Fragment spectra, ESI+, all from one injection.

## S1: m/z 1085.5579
91.8919 [142]
126.0221 [82] <C2H8NO3S+>
128.0180 [85]
148.0039 [999] <C2H7NNaO3S+>
307.2414 [79]
335.2364 [46]
347.2341 [47]
365.2454 [59] <C23H34NaO2+>
411.2498 [48]
479.2635 [58]
480.2621 [48] <C22H42NO8S+>
481.2605 [68]
482.2643 [48]
500.2435 [92]
518.2527 [54]
536.2650 [109]
554.2755 [189]
555.2787 [52]
Call: Ion formula probably C52H90N2NaO16S2+. A better scan would help confirm this. Retention 205 s.

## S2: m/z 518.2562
91.8913 [163]
95.0855 [85] <C7H11+>
109.1011 [155] <C8H13+>
126.0218 [311] <C2H8NO3S+>
128.0182 [98] <CH6NO6+>
131.9657 [70]
147.1167 [69] <C11H15+>
148.0040 [999] <C2H7NNaO3S+>
149.1319 [114] <C11H17+>
161.1322 [158] <C12H17+>
212.8426 [78]
270.1195 [67]
303.2319 [87] <C20H31O2+>
305.8067 [66]
332.4051 [84]
405.9077 [88]
421.7050 [77]
427.4069 [73]
Call: Likely formula C26H41NO6S ([M+Na]+, ion C26H41NNaO6S+). Likely class: Steroids and steroid derivatives. A better scan would help confirm this. Retention 213 s.

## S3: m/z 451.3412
95.0855 [100] <C7H11+>
126.0915 [165]
157.1014 [105] <C12H13+>
159.1166 [99] <C12H15+>
199.1478 [180] <C15H19+>
209.1324 [220] <C16H17+>
213.1638 [159] <C16H21+>
225.1638 [122] <C17H21+>
227.1426 [211] <C16H19O+>
227.1794 [111] <C17H23+>
319.2418 [322] <C24H31+>
335.2369 [112] <C24H31O+>
337.2522 [784] <C24H33O+>
338.2560 [159]
355.2639 [150] <C24H35O2+ (C3H12O3 lost)>
380.2942 [999]
381.2971 [327]
398.3049 [337]
Call: Ion formula probably C27H47O5+. Likely class: Steroids and steroid derivatives. Retention 215 s.
Ranked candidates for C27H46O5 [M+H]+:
CC(C)OC(=O)CCC(C)C1CCC2C3C(O)CC4CC(O)CCC4(C)C3CC(O)C12C: 23%
CCCOC(=O)CCC(C)C1CCC2C3C(O)CC4CC(O)CCC4(C)C3CC(O)C12C: 8%
CCC1C(O)C2C(CC(O)C3(C)C(C(C)CC(C)C(=O)O)CCC23)C2(C)CCC(O)CC12: 4%
not listed: 65%

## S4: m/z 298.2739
54.9260 [51]
56.0498 [77] <C3H6N+>
67.0544 [97] <C5H7+>
69.0701 [68] <C5H9+>
81.0699 [159] <C6H9+>
83.0856 [96] <C6H11+>
93.0697 [65] <C7H9+>
95.0855 [185] <C7H11+>
109.1012 [128] <C8H13+>
135.1168 [58] <C10H15+>
149.0961 [169] <C10H13O+>
195.0288 [184]
223.0636 [57]
231.8610 [63]
250.2527 [144] <C17H32N+ (CH4O2 lost)>
262.2526 [108] <C18H32N+ (2 H2O lost)>
280.2633 [999] <C18H34NO+ (H2O lost)>
281.2663 [220]
Call: Tentatively the lipid SPB 18:2;O2 (C18H35NO2, [M+H]+). Retention 275 s.

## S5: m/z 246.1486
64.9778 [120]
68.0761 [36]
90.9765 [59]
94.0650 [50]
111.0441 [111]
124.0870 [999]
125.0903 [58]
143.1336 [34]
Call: By mass alone: 124.0870 C6H10N3+, 111.0441 C6H7O2+. Retention 287 s.

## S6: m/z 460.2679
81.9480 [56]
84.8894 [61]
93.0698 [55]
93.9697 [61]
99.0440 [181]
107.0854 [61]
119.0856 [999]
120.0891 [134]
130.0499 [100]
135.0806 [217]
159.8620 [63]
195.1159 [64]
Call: By mass alone: 135.0806 C9H11O+, 130.0499 C5H8NO3+, 119.0856 C9H11+, 107.0854 C8H11+, 99.0440 C5H7O2+, 93.0698 C7H9+. Retention 315 s.

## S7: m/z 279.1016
80.9480 [190]
90.9766 [193]
91.8915 [96]
95.0855 [106]
145.0285 [68] <C9H5O2+>
149.0233 [147] <C8H5O3+>
157.8343 [59]
167.0858 [456] <C13H11+>
168.0887 [64]
195.0809 [313] <C14H11O+ (C4H4O2 lost)>
196.0841 [81]
219.0567 [77]
219.1747 [78]
223.0751 [999] <C15H11O2+ (C3H4O lost)>
224.0788 [187]
233.0600 [159] <C16H9O2+ (C2H6O lost)>
251.0698 [529] <C16H11O3+ (C2H4 lost)>
252.0733 [134]
Call: Ion formula probably C18H15O3+. Retention 323 s.

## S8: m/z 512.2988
57.0703 [99] <C4H9+>
60.0812 [79] <C3H10N+>
71.0857 [73] <C5H11+>
85.1011 [61] <C6H13+>
86.0965 [205] <C5H12N+>
88.0393 [407] <C3H6NO2+>
95.0855 [63] <C7H11+>
98.9841 [67] <H4O4P+>
104.1069 [996] <C5H14NO+>
105.1104 [232]
106.0499 [185] <C3H8NO3+>
124.9999 [75] <C2H6O4P+>
155.0104 [211] <C3H8O5P+>
184.0735 [999] <C5H15NO4P+>
185.0769 [263]
186.0779 [61]
327.2892 [408] <C20H39O3+>
328.2925 [136]
Call: Tentatively the lipid LPS 17:0 (C23H46NO9P, [M+H]+). Retention 332 s.

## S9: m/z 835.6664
57.0703 [27]
79.0543 [30]
81.0699 [35]
86.0964 [610] <C5H12N+>
87.0999 [36]
93.0699 [28]
95.0855 [42] <C7H11+>
120.9661 [28]
146.9818 [389] <C2H5NaO4P+>
184.0734 [999]
185.0767 [92]
207.9985 [41] <C3H8NNaO6P+>
310.7741 [28]
499.2612 [28]
593.4914 [29]
720.2383 [35]
755.5761 [31]
757.9807 [28]
Call: Ion formula probably C47H93N2NaO6P+. Retention 394 s.

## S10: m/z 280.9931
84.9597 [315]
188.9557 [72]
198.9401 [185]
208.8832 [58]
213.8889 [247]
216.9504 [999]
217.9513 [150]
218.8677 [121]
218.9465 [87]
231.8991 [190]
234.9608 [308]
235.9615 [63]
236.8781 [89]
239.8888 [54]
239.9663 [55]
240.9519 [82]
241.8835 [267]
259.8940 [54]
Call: Likely inorganic or metal-containing ion. Retention 506 s.

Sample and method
Organism or sample type: Mus sp.
Mass spectrometer: Q Exactive
Sample: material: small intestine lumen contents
Dataset: Mice GI lumen contents
Accession: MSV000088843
